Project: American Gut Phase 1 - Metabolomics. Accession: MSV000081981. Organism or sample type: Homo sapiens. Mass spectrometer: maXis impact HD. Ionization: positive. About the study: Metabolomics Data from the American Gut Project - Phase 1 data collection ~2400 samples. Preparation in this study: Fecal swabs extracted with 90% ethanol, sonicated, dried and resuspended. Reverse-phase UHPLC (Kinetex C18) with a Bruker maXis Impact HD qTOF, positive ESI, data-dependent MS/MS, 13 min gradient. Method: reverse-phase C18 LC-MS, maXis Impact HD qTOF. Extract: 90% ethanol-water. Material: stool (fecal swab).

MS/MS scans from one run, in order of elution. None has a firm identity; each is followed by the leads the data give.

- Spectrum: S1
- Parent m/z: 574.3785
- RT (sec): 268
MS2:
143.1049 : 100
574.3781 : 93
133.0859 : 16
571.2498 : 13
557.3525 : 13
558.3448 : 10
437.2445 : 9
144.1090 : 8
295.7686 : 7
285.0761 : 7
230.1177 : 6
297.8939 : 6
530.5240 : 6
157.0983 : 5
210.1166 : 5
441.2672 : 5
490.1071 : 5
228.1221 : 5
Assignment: Tentative composition C26H56NO12+.

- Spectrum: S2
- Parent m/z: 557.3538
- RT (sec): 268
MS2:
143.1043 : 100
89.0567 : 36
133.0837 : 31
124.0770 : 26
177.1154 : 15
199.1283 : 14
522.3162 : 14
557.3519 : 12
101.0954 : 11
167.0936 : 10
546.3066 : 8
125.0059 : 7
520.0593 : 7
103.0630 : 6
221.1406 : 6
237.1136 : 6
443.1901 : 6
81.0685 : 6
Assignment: Composition C26H53O12+; not identified further. Some main peaks are unassigned, so the spectrum may be mixed.

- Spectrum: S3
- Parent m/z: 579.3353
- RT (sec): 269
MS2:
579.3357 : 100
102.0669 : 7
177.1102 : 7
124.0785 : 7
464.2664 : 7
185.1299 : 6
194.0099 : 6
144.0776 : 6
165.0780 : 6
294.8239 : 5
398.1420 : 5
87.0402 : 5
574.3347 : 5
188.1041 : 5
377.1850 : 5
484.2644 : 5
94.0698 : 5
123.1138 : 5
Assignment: Tentative composition C26H52NaO12+. Another ion of the same compound would help confirm this.

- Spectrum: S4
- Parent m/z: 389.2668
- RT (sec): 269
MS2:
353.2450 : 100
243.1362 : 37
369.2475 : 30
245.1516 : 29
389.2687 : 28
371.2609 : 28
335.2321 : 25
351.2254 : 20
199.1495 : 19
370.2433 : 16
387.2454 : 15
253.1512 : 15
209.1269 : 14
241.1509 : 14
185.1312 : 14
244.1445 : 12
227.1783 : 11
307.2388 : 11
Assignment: Tentative composition C24H37O4+.

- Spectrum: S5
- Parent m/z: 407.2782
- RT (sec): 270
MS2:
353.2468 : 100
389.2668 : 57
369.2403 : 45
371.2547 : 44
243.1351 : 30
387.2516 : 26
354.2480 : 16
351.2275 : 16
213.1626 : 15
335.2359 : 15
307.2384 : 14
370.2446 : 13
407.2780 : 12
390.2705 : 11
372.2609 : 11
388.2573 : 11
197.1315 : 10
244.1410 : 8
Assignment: Composition C24H39O5+; not identified further. This scan alone may not settle the call.

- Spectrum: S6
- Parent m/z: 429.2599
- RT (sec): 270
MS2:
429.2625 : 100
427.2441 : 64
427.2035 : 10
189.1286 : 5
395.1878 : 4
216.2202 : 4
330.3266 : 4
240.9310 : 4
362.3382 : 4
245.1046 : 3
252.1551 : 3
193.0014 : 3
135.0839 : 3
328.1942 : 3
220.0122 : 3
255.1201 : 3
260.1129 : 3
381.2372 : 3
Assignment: Composition C24H38NaO5+; not identified further. This scan alone may not settle the call.

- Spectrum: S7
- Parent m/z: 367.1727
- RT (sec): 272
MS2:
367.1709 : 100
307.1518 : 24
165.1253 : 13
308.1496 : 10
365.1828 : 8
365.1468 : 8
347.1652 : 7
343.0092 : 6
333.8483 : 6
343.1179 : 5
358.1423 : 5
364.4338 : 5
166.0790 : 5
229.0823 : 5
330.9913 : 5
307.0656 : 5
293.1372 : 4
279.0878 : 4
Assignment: Tentative composition C17H28NaO7+.

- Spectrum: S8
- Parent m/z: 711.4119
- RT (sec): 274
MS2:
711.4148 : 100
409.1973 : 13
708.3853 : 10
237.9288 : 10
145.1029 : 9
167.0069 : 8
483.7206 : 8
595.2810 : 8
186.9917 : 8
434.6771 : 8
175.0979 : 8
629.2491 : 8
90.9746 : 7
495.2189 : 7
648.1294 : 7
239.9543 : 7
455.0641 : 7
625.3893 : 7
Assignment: Tentative composition C32H64NaO15+. Another ion of the same compound would help confirm this.

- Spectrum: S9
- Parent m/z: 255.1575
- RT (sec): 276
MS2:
195.1352 : 100 <C10H20NaO2+ (loss of C2H4O2)>
255.1602 : 41
151.1438 : 20
239.1508 : 17
193.1560 : 12 <C11H22NaO+ (loss of CH2O3)>
196.1399 : 10
240.9414 : 7
137.0914 : 7
237.1486 : 7
153.0874 : 6 <C7H14NaO2+>
151.1079 : 6
194.1319 : 6
109.0984 : 6
149.1288 : 5
231.9344 : 5
154.0867 : 5
194.9818 : 5
199.0990 : 4
Assignment: Tentative composition C12H24NaO4+. Estimated probability 0.89.

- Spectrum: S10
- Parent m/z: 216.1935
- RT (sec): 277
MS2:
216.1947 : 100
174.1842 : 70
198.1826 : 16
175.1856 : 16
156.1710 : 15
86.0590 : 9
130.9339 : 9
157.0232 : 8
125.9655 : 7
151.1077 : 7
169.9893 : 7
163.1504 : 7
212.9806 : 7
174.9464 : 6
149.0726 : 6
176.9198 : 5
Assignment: Losses from the precursor: H2O to 198.1826, C2H4O2 to 156.1710. By mass alone: 174.1842 C10H24NO+, 86.0590 C4H8NO+.

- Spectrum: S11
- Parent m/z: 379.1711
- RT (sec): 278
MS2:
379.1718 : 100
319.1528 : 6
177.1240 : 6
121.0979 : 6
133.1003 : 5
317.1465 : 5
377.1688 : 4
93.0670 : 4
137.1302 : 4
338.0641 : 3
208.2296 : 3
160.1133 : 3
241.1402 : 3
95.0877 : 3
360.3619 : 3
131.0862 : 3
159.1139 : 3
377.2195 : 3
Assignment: Composition C18H28NaO7+; not identified further. This scan alone may not settle the call.

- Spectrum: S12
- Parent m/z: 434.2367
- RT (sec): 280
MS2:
177.1275 : 100 <C12H17O+>
297.1691 : 97 <C16H25O5+>
119.0832 : 24
178.1294 : 19
135.1122 : 16
357.1964 : 14
238.1544 : 14 <C14H22O3+•>
373.1849 : 10 <C18H29O8+ (loss of C2H7NO)>
211.1593 : 10
237.1404 : 9
193.1570 : 9
159.1100 : 9
115.9550 : 8
263.1197 : 8
163.1527 : 8
225.2191 : 8
277.1921 : 8
285.9856 : 8
Assignment: Composition C20H36NO9+; not identified further. This scan alone may not settle the call. Estimated probability 0.91.

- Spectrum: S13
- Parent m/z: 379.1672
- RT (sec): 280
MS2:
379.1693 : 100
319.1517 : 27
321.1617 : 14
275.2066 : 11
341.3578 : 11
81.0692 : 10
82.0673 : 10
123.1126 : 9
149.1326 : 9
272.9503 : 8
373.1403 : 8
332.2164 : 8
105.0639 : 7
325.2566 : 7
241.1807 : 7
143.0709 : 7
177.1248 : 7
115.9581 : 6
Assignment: Tentative composition C19H27N2O4S+. This scan alone may not settle the call.

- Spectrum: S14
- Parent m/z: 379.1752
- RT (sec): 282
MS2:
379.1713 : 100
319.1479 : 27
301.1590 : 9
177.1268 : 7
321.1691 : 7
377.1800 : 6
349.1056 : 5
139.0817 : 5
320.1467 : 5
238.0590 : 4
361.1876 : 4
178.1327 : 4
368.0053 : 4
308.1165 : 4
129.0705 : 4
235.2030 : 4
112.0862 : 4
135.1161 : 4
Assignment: By mass alone: 135.1161 C10H15+, 129.0705 C10H9+, 112.0862 C5H10N3+.

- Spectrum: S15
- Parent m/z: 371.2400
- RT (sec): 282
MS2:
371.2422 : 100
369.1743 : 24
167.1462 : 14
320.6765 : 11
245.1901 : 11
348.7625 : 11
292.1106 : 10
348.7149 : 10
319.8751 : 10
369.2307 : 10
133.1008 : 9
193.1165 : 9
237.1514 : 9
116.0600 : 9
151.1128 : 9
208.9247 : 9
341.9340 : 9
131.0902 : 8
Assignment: By mass alone: 133.1008 C10H13+.

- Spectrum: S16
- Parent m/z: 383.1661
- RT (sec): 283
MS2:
383.1661 : 100 <C17H28NaO8+ (precursor)>
323.1462 : 16 <C15H24NaO6+ (loss of C2H4O2)>
121.0981 : 10
381.1883 : 8
177.1264 : 2 <C12H17O+>
171.1360 : 2
79.0520 : 2
93.0685 : 2
277.1598 : 2
305.2406 : 1
346.1927 : 1
91.0529 : 1
301.1624 : 1
145.1029 : 1
263.1279 : 1 <C15H19O4+>
128.0614 : 1
106.0538 : 1
85.0584 : 1
Assignment: Tentative composition C17H28NaO8+. This scan alone may not settle the call. Estimated probability 0.76.

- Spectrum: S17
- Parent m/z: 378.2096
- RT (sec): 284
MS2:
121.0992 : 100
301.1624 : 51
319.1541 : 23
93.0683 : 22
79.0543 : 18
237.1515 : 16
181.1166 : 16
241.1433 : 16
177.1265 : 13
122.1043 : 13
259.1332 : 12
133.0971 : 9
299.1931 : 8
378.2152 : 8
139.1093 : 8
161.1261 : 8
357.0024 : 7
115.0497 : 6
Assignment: Tentative composition C17H32NO8+. This scan alone may not settle the call. Some main peaks are unassigned, so the spectrum may be mixed.

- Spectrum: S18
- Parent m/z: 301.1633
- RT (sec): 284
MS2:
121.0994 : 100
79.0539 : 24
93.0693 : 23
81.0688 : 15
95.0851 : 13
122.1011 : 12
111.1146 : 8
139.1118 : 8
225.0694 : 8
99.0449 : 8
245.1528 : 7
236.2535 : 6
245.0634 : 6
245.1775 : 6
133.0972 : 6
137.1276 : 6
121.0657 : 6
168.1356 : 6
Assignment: Tentative composition C15H25O6+.

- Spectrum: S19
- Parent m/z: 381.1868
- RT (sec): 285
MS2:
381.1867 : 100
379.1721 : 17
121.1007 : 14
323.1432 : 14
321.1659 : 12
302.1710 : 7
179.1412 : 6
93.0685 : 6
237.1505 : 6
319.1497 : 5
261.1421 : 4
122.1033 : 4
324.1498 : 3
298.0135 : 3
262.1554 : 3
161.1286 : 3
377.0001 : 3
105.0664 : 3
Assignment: Composition C18H30NaO7+; not identified further. This scan alone may not settle the call.

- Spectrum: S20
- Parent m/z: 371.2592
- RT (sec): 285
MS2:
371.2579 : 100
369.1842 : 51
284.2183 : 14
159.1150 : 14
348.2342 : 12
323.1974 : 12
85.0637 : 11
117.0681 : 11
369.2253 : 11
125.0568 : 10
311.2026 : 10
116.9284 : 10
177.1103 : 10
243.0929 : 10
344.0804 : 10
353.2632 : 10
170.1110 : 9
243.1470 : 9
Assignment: Tentative composition C24H35O3+. This scan alone may not settle the call.

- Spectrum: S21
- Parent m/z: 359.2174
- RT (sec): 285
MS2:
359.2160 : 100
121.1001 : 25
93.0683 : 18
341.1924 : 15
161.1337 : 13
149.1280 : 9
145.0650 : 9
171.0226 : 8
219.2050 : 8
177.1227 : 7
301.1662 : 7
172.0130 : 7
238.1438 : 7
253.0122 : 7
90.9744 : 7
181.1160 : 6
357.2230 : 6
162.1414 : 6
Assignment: By mass alone: 149.1280 C6H17N2O2+, 121.1001 C9H13+.

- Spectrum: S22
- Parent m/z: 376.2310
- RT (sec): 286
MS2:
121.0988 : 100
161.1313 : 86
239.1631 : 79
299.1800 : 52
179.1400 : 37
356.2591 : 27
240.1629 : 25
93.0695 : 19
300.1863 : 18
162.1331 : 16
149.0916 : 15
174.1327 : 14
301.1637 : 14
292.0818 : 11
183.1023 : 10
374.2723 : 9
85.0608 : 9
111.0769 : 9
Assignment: Tentative composition C18H34NO7+. This scan alone may not settle the call. Some main peaks are unassigned, so the spectrum may be mixed.

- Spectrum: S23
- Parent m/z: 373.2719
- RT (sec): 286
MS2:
355.2625 : 100 <C24H35O2+ (loss of H2O)>
373.2711 : 37 <C24H37O3+ (precursor)>
356.2642 : 35
239.1767 : 23
199.1483 : 14 <C15H19+>
213.1604 : 12
254.1980 : 12
133.0982 : 7
159.1133 : 7
183.1188 : 6
179.1380 : 6
273.1847 : 6 <C18H25O2+>
145.0970 : 6
227.1402 : 6
171.1160 : 5 <C13H15+>
131.0839 : 5
259.1707 : 5
215.1778 : 5 <C16H23+>
Assignment: Composition C24H37O3+; not identified further. This scan alone may not settle the call. Estimated probability 0.95.

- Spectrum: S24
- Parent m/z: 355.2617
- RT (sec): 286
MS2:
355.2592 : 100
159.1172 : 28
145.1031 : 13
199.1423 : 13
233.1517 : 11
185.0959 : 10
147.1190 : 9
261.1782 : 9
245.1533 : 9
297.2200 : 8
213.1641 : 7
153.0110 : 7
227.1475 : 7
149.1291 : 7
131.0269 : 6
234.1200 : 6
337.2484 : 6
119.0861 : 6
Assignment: By mass alone: 159.1172 C12H15+, 119.0861 C9H11+.

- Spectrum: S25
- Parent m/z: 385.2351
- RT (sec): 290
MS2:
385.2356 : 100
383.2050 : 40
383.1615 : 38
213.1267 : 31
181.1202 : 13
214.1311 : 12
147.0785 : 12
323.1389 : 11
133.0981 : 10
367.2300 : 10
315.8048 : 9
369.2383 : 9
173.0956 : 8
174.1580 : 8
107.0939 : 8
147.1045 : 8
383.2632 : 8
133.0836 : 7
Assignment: Tentative composition C24H33O4+. This scan alone may not settle the call.
